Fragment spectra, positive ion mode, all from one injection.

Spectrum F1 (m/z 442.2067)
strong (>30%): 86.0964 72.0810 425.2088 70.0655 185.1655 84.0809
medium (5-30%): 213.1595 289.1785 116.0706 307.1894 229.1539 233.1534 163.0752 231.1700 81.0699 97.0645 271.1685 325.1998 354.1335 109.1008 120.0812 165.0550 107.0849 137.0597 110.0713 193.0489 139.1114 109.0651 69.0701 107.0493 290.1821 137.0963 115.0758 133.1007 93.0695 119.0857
Small ions: 120.0812 C8H10N+, 119.0857 C9H11+, 116.0706 C5H10NO2+, 109.1008 C8H13+, 93.0695 C7H9+, 86.0964 C5H12N+, 84.0809 C5H10N+, 81.0699 C6H9+, 72.0810 C4H10N+, 70.0655 C4H8N+, 69.0701 C5H9+. No confident formula. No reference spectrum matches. It comes off at 2.6 min.

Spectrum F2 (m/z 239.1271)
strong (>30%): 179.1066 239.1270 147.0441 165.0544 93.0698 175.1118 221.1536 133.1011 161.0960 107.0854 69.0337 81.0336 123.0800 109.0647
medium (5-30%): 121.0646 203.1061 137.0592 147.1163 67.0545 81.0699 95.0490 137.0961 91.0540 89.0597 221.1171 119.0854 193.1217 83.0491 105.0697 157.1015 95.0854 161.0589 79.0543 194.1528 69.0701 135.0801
Ion C13H19O4+, likely [M+H]+ of C13H18O4; structure open. Estimated probability 0.75. It comes off at 2.5 min.
Fragment ions: 239.1270 C13H19O4+ precursor | 221.1171 C13H17O3+ (loss of H2O) | 203.1061 C13H15O2+ (loss of 2 H2O) | 193.1217 C12H17O2+ (loss of CH2O2) | 179.1066 C11H15O2+ (loss of C2H4O2) | 175.1118 C12H15O+ (loss of CH2O2 + H2O) | 165.0544 C9H9O3+ (loss of C4H10O) | 161.0960 C11H13O+ (loss of C2H6O3) | 161.0589 C10H9O2+ (loss of C3H10O2) | 157.1015 C12H13+ (loss of CH6O4) | 147.1163 C11H15+ (loss of C2H4O4) | 137.0961 C9H13O+ | 137.0592 C8H9O2+ | 135.0801 C9H11O+ | 123.0800 C8H11O+ | 121.0646 C8H9O+ | 119.0854 C9H11+ | 109.0647 C7H9O+ | 107.0854 C8H11+ | 105.0697 C8H9+ | 95.0854 C7H11+ | 95.0490 C6H7O+ | 93.0698 C7H9+ | 91.0540 C7H7+ | 89.0597 C4H9O2+ | 83.0491 C5H7O+ | 81.0699 C6H9+ | 81.0336 C5H5O+ | 79.0543 C6H7+ | 69.0701 C5H9+ | 69.0337 C4H5O+ | 67.0545 C5H7+

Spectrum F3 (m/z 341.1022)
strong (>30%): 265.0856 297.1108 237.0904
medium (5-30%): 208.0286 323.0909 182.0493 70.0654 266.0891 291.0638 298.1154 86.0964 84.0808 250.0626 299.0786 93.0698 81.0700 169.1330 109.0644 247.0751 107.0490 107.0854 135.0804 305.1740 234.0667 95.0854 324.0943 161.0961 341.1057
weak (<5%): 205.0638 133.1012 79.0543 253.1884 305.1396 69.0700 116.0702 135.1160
Losses from the precursor: H2O to 323.0909, CO2 to 297.1108. Small ions: 107.0854 C8H11+, 95.0854 C7H11+, 93.0698 C7H9+, 86.0964 C5H12N+, 84.0808 C5H10N+, 81.0700 C6H9+, 70.0654 C4H8N+. No confident formula. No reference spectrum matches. It comes off at 2.5 min.

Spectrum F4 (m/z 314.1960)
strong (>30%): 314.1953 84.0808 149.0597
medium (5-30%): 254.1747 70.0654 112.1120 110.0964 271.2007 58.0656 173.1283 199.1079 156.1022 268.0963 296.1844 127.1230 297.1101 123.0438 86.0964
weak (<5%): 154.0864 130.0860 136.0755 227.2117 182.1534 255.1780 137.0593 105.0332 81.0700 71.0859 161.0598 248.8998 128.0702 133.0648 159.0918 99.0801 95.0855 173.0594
Losses from the precursor: H2O to 296.1844, C2H4O2 to 254.1747. Formula candidates: C16H28NO5+ 0.80. If right, neutral C16H27NO5, [M+H]+. Assuming C16H28NO5+: fragment formulas: 296.1844 C16H26NO4+, 254.1747 C14H24NO3+, 182.1534 C11H20NO+, 161.0598 C10H9O2+, 156.1022 C8H14NO2+, 154.0864 C8H12NO2+, 149.0597 C9H9O2+, 137.0593 C8H9O2+, 136.0755 C8H10NO+, 130.0860 C6H12NO2+, 123.0438 C7H7O2+, 112.1120 C7H14N+, 110.0964 C7H12N+, 105.0332 C7H5O+, 86.0964 C5H12N+, 84.0808 C5H10N+, 81.0700 C6H9+, 71.0859 C5H11+, 70.0654 C4H8N+, 58.0656 C3H8N+. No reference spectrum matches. It comes off at 2.6 min.

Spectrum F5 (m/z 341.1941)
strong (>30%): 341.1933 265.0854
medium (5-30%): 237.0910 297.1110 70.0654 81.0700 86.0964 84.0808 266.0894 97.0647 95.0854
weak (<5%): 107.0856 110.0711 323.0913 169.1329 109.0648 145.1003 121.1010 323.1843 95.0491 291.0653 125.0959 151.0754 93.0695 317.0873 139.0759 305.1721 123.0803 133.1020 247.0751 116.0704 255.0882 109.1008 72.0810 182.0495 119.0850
Small ions: 116.0704 C5H10NO2+, 109.1008 C8H13+, 107.0856 C8H11+, 95.0854 C7H11+, 93.0695 C7H9+, 86.0964 C5H12N+, 84.0808 C5H10N+, 81.0700 C6H9+, 72.0810 C4H10N+, 70.0654 C4H8N+. No confident formula. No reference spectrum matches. It comes off at 2.6 min.

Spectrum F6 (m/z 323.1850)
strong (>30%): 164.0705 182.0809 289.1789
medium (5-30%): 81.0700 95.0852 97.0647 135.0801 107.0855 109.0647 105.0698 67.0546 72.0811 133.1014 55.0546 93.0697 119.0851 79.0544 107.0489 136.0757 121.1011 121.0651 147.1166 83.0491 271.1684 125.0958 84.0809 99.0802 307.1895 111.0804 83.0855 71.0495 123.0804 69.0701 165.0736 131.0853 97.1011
Small ions: 147.1166 C11H15+, 131.0853 C10H11+, 119.0851 C9H11+, 107.0855 C8H11+, 105.0698 C8H9+, 97.1011 C7H13+, 95.0852 C7H11+, 93.0697 C7H9+, 84.0809 C5H10N+, 83.0855 C6H11+, 81.0700 C6H9+, 79.0544 C6H7+, 72.0811 C4H10N+, 69.0701 C5H9+, 67.0546 C5H7+, 55.0546 C4H7+. No confident formula. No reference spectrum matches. It comes off at 2.6 min.

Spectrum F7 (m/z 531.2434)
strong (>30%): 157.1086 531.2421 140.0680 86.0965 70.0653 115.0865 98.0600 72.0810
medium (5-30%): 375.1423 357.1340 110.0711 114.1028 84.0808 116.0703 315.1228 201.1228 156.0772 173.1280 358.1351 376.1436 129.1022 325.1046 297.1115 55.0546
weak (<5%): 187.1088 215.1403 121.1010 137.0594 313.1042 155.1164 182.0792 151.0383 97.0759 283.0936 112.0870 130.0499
Ion formula probably C26H35N4O8+. Estimated probability 0.50. It comes off at 2.6 min.
Fragment ions: 531.2421 C26H35N4O8+ precursor | 375.1423 C20H23O7+ | 357.1340 C20H21O6+ | 315.1228 C18H19O5+ | 313.1042 C13H17N2O7+ | 297.1115 C18H17O4+ | 283.0936 C12H15N2O6+ | 215.1403 C10H19N2O3+ | 201.1228 C9H17N2O3+ | 187.1088 C8H15N2O3+ | 173.1280 C8H17N2O2+ | 157.1086 C6H13N4O+ | 156.0772 C6H10N3O2+ | 151.0383 C8H7O3+ | 137.0594 C8H9O2+ | 129.1022 C6H13N2O+ | 116.0703 C5H10NO2+ | 115.0865 C5H11N2O+ | 114.1028 C5H12N3+ | 112.0870 C5H10N3+ | 110.0711 C5H8N3+ | 98.0600 C5H8NO+ | 97.0759 C5H9N2+ | 86.0965 C5H12N+ | 84.0808 C5H10N+ | 72.0810 C4H10N+ | 70.0653 C4H8N+ | 55.0546 C4H7+

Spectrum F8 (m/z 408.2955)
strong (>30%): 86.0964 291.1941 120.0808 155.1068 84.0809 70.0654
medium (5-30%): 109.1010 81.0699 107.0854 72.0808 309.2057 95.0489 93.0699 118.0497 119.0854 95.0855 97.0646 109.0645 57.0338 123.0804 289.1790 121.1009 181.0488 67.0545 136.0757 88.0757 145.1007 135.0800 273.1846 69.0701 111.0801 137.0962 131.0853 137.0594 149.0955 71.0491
Formula candidates: C20H42NO7+ 0.63. Assuming C20H42NO7+: assigned ions: 309.2057 C18H29O4+, 291.1941 C18H27O3+, 181.0488 C9H9O4+, 155.1068 C9H15O2+, 149.0955 C10H13O+, 145.1007 C11H13+, 137.0962 C9H13O+, 137.0594 C8H9O2+, 135.0800 C9H11O+, 131.0853 C10H11+, 123.0804 C8H11O+, 119.0854 C9H11+, 111.0801 C7H11O+, 109.1010 C8H13+, 109.0645 C7H9O+, 107.0854 C8H11+, 97.0646 C6H9O+, 95.0855 C7H11+, 95.0489 C6H7O+, 93.0699 C7H9+, 81.0699 C6H9+, 71.0491 C4H7O+, 69.0701 C5H9+, 67.0545 C5H7+, 57.0338 C3H5O+. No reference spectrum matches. It comes off at 2.5 min.

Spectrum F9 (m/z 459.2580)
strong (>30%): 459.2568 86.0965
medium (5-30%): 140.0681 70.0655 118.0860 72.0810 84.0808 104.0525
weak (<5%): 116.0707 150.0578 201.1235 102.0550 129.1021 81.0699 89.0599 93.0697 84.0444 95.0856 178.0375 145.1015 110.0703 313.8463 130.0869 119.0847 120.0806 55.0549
Small ions: 145.1015 C11H13+, 130.0869 C6H12NO2+, 120.0806 C8H10N+, 118.0860 C5H12NO2+, 116.0707 C5H10NO2+, 102.0550 C4H8NO2+, 95.0856 C7H11+, 93.0697 C7H9+, 89.0599 C4H9O2+, 86.0965 C5H12N+, 84.0808 C5H10N+, 84.0444 C4H6NO+, 81.0699 C6H9+, 72.0810 C4H10N+, 70.0655 C4H8N+, 55.0549 C4H7+. No confident formula. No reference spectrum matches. It comes off at 2.6 min.

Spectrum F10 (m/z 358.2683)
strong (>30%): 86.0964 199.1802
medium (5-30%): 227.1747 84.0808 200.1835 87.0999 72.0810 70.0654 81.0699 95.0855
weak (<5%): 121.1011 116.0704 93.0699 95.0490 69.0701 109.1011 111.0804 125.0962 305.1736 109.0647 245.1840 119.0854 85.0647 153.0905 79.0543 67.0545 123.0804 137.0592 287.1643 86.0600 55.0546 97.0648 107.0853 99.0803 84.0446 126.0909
Ion C18H36N3O4+, likely [M+H]+ of C18H35N3O4; structure open. Estimated probability 0.94. It comes off at 2.5 min.
Candidates for C18H35N3O4 [M+H]+, with the chance of each: Leu-leu-leu, CC(C)CC(N)C(=O)NC(CC(C)C)C(=O)NC(CC(C)C)C(=O)O, p=15% | Ile-Ile-Ile, CCC(C)C(N)C(=O)NC(C(=O)NC(C(=O)O)C(C)CC)C(C)CC, p=4% | not listed, p=81%
Fragment ions: 227.1747 C12H23N2O2+ | 199.1802 C11H23N2O+ | 95.0855 C7H11+ | 86.0964 C5H12N+ | 84.0808 C5H10N+ | 81.0699 C6H9+ | 72.0810 C4H10N+ | 70.0654 C4H8N+

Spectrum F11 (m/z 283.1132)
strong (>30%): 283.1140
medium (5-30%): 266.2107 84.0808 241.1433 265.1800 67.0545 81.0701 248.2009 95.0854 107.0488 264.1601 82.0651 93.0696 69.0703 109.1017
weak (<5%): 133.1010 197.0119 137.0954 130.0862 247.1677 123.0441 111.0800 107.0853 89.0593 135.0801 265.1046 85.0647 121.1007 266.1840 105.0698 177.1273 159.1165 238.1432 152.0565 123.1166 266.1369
Small ions: 159.1165 C12H15+, 123.1166 C9H15+, 109.1017 C8H13+, 107.0853 C8H11+, 105.0698 C8H9+, 95.0854 C7H11+, 93.0696 C7H9+, 89.0593 C4H9O2+, 84.0808 C5H10N+, 82.0651 C5H8N+, 81.0701 C6H9+, 69.0703 C5H9+, 67.0545 C5H7+. No confident formula. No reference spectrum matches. It comes off at 2.6 min.

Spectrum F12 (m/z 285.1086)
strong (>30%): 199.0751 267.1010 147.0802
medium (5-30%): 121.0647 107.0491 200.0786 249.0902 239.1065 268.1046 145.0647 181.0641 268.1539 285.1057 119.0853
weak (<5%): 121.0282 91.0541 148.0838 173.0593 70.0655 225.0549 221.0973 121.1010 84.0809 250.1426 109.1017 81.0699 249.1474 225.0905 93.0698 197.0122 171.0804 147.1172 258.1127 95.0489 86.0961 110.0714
Small ions: 119.0853 C9H11+. Formula candidates: C15H18NaO4+ 0.23. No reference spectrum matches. It comes off at 2.6 min.

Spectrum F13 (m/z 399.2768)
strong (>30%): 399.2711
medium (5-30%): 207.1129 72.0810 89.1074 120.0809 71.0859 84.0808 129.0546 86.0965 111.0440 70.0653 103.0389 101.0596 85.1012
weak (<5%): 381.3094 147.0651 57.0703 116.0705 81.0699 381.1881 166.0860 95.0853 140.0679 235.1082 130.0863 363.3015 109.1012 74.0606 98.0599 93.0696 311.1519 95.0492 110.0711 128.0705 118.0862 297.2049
Small ions: 120.0809 C8H10N+, 118.0862 C5H12NO2+, 116.0705 C5H10NO2+, 109.1012 C8H13+, 103.0389 C4H7O3+, 95.0853 C7H11+, 93.0696 C7H9+, 89.1074 C4H13N2+, 86.0965 C5H12N+, 85.1012 C6H13+, 84.0808 C5H10N+, 81.0699 C6H9+, 74.0606 C3H8NO+, 72.0810 C4H10N+, 71.0859 C5H11+, 70.0653 C4H8N+, 57.0703 C4H9+. No confident formula. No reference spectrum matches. It comes off at 2.6 min.

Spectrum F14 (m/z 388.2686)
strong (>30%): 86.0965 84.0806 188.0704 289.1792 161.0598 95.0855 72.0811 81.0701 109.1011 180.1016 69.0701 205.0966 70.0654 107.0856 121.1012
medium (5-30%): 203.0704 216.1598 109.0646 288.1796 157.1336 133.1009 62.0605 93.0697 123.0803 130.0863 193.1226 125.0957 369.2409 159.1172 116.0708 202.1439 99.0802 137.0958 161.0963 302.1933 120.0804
Small ions: 159.1172 C12H15+, 120.0804 C8H10N+, 116.0708 C5H10NO2+, 109.1011 C8H13+, 107.0856 C8H11+, 95.0855 C7H11+, 93.0697 C7H9+, 86.0965 C5H12N+, 84.0806 C5H10N+, 81.0701 C6H9+, 72.0811 C4H10N+, 70.0654 C4H8N+, 69.0701 C5H9+, 62.0605 C2H8NO+. No confident formula. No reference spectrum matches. It comes off at 2.6 min.

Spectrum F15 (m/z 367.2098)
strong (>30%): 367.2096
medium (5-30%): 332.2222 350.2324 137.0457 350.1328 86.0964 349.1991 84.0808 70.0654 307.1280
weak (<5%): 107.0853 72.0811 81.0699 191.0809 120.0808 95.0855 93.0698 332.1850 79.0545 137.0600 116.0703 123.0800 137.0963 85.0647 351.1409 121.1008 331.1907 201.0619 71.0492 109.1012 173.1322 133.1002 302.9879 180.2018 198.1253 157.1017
Losses from the precursor: H2O to 349.1991, 2 H2O to 331.1907. Small ions: 173.1322 C13H17+, 157.1017 C12H13+, 120.0808 C8H10N+, 116.0703 C5H10NO2+, 109.1012 C8H13+, 107.0853 C8H11+, 95.0855 C7H11+, 93.0698 C7H9+, 86.0964 C5H12N+, 84.0808 C5H10N+, 81.0699 C6H9+, 79.0545 C6H7+, 72.0811 C4H10N+, 70.0654 C4H8N+. No confident formula. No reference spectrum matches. It comes off at 2.6 min.

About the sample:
Source: Mus musculus
MS platform: Q Exactive
Study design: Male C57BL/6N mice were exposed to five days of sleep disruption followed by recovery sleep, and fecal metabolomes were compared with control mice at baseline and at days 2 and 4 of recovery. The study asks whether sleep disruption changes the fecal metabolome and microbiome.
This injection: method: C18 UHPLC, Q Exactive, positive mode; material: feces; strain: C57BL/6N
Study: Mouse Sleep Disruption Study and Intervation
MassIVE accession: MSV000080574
